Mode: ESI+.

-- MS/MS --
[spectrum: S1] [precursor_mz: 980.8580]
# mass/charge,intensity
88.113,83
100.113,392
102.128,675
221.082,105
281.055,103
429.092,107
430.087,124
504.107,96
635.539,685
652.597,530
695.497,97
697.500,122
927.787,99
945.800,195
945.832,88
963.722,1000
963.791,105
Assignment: By mass alone: 102.128 C6H16N+, 100.113 C6H14N+. Observed at 617 s.

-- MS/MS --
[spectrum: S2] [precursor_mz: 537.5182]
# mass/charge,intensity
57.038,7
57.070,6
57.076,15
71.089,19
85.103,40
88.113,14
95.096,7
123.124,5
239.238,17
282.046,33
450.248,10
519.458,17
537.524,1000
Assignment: By mass alone: 88.113 C5H14N+, 57.070 C4H9+. Observed at 638 s.

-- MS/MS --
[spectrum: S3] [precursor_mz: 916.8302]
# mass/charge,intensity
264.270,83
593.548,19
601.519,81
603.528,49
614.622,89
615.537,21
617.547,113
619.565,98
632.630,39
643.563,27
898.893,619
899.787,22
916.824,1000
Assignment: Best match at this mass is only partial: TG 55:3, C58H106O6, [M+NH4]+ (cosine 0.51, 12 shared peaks). Observed at 647 s.

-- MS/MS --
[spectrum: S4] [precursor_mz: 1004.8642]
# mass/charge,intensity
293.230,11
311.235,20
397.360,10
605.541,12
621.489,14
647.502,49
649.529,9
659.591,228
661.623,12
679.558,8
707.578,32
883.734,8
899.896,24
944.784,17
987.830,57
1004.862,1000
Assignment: Best ion formula, uncertain: C65H114NO6+. Observed at 647 s.

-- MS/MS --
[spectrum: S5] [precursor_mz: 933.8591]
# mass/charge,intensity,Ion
577.515,14,C32H69N2O6+
602.523,16,
603.526,45,C38H69NO4+•
604.534,53,C38H70NO4+
605.541,36,C38H71NO4+•
606.548,39,C38H72NO4+
608.568,11,
609.572,18,
610.567,16,
630.542,11,
631.560,61,C36H75N2O6+
632.567,97,
633.574,60,C40H75NO4+•
634.581,106,C40H76NO4+
635.593,28,
636.599,31,
659.586,16,C42H77NO4+•
660.594,25,C42H78NO4+
875.733,9,
898.823,10,C58H108NO5+ loss of H2O + NH3
916.823,30,
933.859,1000,C58H113N2O6+ (precursor)
Assignment: Best ion formula, uncertain: C58H113N2O6+. Another ion of the same compound would help confirm this. Estimated probability 0.85. Observed at 652 s.

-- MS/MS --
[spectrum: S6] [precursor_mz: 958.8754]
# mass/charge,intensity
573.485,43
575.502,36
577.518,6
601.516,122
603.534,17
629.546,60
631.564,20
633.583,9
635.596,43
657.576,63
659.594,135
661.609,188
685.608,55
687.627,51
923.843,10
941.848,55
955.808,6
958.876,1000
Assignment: Composition C61H116NO6+; not identified further. Observed at 665 s.

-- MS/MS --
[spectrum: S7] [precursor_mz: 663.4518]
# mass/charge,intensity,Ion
88.113,9,
102.128,13,
184.074,13,
327.069,16,
383.136,26,
439.201,75,
495.266,239,C30H40O4P+ loss of C12H24
525.892,22,
543.237,13,
551.330,257,C34H48O4P+ loss of C8H16
562.398,65,
576.414,101,
603.359,12,
607.389,289,C38H56O4P+ loss of C4H8
661.332,14,
663.455,1000,C42H64O4P+ (precursor)
Assignment: Tentatively Tris(2,4-di-tert-butylphenyl)phosphate, CC(C)(C)c1ccc(OP(=O)(Oc2ccc(C(C)(C)C)cc2C(C)(C)C)Oc2ccc(C(C)(C)C)cc2C(C)(C)C)c(C(C)(C)C)c1 or a related isomer (C42H63O4P, [M+H]+). A better scan would help confirm this. Estimated probability 0.67. Observed at 730 s.
Candidates for C42H63O4P [M+H]+, with the chance of each: Tris(2,4-di-tert-butylphenyl)phosphate, CC(C)(C)c1ccc(OP(=O)(Oc2ccc(C(C)(C)C)cc2C(C)(C)C)Oc2ccc(C(C)(C)C)cc2C(C)(C)C)c(C(C)(C)C)c1 0.35 | tris(3,5-ditert-butylphenyl) phosphate, CC(C)(C)c1cc(OP(=O)(Oc2cc(C(C)(C)C)cc(C(C)(C)C)c2)Oc2cc(C(C)(C)C)cc(C(C)(C)C)c2)cc(C(C)(C)C)c1 0.07 | tris(2,5-ditert-butylphenyl) phosphate, CC(C)(C)c1ccc(C(C)(C)C)c(OP(=O)(Oc2cc(C(C)(C)C)ccc2C(C)(C)C)Oc2cc(C(C)(C)C)ccc2C(C)(C)C)c1 0.05 | tris(3,4-ditert-butylphenyl) phosphate, CC(C)(C)c1ccc(OP(=O)(Oc2ccc(C(C)(C)C)c(C(C)(C)C)c2)Oc2ccc(C(C)(C)C)c(C(C)(C)C)c2)cc1C(C)(C)C 0.05 | tris(2,3-ditert-butylphenyl) phosphate, CC(C)(C)c1cccc(OP(=O)(Oc2cccc(C(C)(C)C)c2C(C)(C)C)Oc2cccc(C(C)(C)C)c2C(C)(C)C)c1C(C)(C)C 0.04 | none of these 0.44

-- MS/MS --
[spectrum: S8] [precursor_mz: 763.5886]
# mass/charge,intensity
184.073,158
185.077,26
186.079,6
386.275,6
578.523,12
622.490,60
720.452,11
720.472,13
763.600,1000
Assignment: Best ion formula, uncertain: C41H84N2O8P+. Estimated probability 0.68. Observed at 740 s.

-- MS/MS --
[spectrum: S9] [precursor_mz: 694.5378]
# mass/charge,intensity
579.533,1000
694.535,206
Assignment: Best ion formula, uncertain: C37H77NO8P+. Another ion of the same compound would help confirm this. Observed at 754 s.

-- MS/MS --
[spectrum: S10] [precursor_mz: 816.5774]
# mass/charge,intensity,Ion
184.073,563,
185.076,71,
633.510,20,
675.529,19,
756.489,18,
756.541,32,
757.504,101,C41H74O10P+ loss of C3H9N
758.569,94,C42H81NO8P+ loss of C2H2O2
798.695,21,
816.575,1000,C44H83NO10P+ (precursor)
Assignment: Tentatively the lipid PC 36:3;O2 (C44H82NO10P, [M+H]+). Estimated probability 0.63. Observed at 789 s.

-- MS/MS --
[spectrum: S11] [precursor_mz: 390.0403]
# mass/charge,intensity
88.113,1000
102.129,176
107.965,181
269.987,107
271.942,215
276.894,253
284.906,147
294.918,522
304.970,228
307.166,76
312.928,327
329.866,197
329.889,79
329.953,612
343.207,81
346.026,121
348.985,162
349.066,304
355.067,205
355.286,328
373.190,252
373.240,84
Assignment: By mass alone: 102.129 C6H16N+, 88.113 C5H14N+. Observed at 805 s.

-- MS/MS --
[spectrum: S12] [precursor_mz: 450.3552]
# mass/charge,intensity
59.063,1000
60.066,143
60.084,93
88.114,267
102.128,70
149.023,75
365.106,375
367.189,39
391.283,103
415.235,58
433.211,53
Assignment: Mass differences fit C3H9N to 391.283. By mass alone: 102.128 C6H16N+. Observed at 842 s.

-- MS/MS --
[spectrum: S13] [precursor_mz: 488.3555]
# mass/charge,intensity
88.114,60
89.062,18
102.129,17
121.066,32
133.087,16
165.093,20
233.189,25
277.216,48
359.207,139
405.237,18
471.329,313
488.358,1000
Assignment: Mass differences fit NH3 to 471.329. By mass alone: 133.087 C6H13O3+, 121.066 C8H9O+, 102.129 C6H16N+. Observed at 903 s.

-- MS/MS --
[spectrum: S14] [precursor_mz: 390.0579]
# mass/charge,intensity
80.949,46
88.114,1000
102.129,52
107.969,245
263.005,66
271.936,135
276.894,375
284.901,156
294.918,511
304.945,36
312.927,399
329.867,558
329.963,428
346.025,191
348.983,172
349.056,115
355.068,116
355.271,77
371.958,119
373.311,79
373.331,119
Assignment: Likely inorganic or metal-containing ion. Estimated probability 0.65. Observed at 917 s.

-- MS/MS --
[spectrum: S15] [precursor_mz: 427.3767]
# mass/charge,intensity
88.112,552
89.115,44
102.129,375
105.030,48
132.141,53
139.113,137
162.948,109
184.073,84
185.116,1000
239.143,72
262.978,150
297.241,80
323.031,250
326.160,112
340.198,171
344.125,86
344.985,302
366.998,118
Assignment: By mass alone: 102.129 C6H16N+, 88.112 C5H14N+. Observed at 929 s.

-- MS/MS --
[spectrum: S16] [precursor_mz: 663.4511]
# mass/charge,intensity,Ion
88.116,9,
102.129,18,
327.078,25,C18H16O4P+
383.144,38,
413.268,13,
439.201,83,C26H32O4P+
495.265,280,C30H40O4P+ loss of C12H24
551.327,250,C34H48O4P+ loss of C8H16
562.396,63,
576.421,86,
603.149,12,
603.255,12,
607.387,274,
646.599,19,
661.361,19,
663.451,1000,C42H64O4P+ (precursor)
Assignment: Best ion formula, uncertain: C42H64O4P+. The call may need more than this one scan. Estimated probability 0.65. Observed at 937 s.
Candidates for C42H63O4P [M+H]+, with the chance of each: Tris(2,4-di-tert-butylphenyl)phosphate, CC(C)(C)c1ccc(OP(=O)(Oc2ccc(C(C)(C)C)cc2C(C)(C)C)Oc2ccc(C(C)(C)C)cc2C(C)(C)C)c(C(C)(C)C)c1 0.45 | none of these 0.55

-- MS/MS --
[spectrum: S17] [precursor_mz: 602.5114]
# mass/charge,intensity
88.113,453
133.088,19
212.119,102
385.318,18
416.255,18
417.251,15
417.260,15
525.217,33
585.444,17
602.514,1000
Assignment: By mass alone: 88.113 C5H14N+. Ranked ion formulas (unconfirmed): C38H68NO4+ (64% of fragment height). Observed at 952 s.

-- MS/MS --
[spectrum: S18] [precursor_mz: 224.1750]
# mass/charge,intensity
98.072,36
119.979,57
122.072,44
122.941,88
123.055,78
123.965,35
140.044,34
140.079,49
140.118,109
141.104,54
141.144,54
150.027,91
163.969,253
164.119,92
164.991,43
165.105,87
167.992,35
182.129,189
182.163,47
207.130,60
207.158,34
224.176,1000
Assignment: Mass differences fit C3H6 to 182.129. By mass alone: 140.118 C7H14N3+. Observed at 954 s.

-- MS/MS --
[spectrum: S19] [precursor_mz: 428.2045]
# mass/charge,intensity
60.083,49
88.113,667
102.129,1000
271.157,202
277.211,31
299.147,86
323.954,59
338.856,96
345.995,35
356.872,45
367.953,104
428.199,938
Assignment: By mass alone: 102.129 C6H16N+, 88.113 C5H14N+. Observed at 968 s.

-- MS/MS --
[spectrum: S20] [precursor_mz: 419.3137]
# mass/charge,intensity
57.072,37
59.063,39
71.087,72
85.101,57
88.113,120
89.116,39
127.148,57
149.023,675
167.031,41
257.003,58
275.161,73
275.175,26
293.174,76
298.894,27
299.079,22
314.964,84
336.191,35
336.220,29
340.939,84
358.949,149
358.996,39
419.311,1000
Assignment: By mass alone: 127.148 C9H19+, 88.113 C5H14N+, 85.101 C6H13+. Observed at 972 s.

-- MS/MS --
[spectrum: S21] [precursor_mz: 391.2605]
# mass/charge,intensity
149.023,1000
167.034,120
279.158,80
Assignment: Ranked ion formulas (unconfirmed): C20H40O5P+ (70% of fragment height). Observed at 985 s.

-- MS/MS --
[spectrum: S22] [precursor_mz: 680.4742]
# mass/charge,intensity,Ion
439.205,55,C26H32O4P+
495.264,191,C30H40O4P+ loss of C12H27N
551.327,231,C34H48O4P+ loss of C8H19N
607.388,321,C38H56O4P+ loss of C4H11N
663.453,1000,C42H64O4P+ loss of NH3
680.472,321,
Assignment: Likely Tris(2,4-di-tert-butylphenyl)phosphate, CC(C)(C)c1ccc(OP(=O)(Oc2ccc(C(C)(C)C)cc2C(C)(C)C)Oc2ccc(C(C)(C)C)cc2C(C)(C)C)c(C(C)(C)C)c1 or a close isomer (C42H63O4P, [M+NH4]+). Estimated probability 0.78. Observed at 999 s.
Candidates for C42H63O4P [M+NH4]+, with the chance of each: Tris(2,4-di-tert-butylphenyl)phosphate, CC(C)(C)c1ccc(OP(=O)(Oc2ccc(C(C)(C)C)cc2C(C)(C)C)Oc2ccc(C(C)(C)C)cc2C(C)(C)C)c(C(C)(C)C)c1 0.36 | tris(3,5-ditert-butylphenyl) phosphate, CC(C)(C)c1cc(OP(=O)(Oc2cc(C(C)(C)C)cc(C(C)(C)C)c2)Oc2cc(C(C)(C)C)cc(C(C)(C)C)c2)cc(C(C)(C)C)c1 0.04 | none of these 0.60

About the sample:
Organism: Mus musculus
Study design: Lipidomics of plasma, kidney, sciatic nerve and retina from control (db/m) and diabetic (db/db) mice. The study compares diabetic with control animals within each tissue to look at microvascular complications.
Enos background: +/+
Health: control
Genotype: db/m
Material: kidney
Title: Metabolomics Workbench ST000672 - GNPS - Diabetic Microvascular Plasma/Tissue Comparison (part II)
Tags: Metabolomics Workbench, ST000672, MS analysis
